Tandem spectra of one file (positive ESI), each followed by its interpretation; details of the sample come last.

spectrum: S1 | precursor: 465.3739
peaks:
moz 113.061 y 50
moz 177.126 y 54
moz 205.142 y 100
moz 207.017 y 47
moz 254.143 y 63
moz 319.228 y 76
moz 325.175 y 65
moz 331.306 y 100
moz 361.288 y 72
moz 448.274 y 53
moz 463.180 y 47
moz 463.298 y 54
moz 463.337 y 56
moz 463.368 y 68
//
Tentative composition C30H50NaO2+. This ion alone may not settle the call. RT 8.5 min.

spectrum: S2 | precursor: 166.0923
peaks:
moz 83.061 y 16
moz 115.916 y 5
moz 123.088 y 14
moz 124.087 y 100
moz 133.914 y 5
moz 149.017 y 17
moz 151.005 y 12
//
Neutral losses: HNCO to 123.088. Formula: undetermined. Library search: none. RT 8.5 min.

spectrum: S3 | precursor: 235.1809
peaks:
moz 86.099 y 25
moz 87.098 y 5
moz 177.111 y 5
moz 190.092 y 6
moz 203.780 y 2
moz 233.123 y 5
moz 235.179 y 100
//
Tentative composition C14H23N2O+. RT 8.6 min.

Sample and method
Source: Homo sapiens
MS platform: maXis
Preparation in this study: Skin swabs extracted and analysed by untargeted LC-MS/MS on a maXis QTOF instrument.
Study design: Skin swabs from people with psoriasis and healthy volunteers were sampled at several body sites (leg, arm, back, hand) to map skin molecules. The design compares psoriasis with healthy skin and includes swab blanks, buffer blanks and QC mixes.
Material: skin swab
Clinical group: healthy
Study: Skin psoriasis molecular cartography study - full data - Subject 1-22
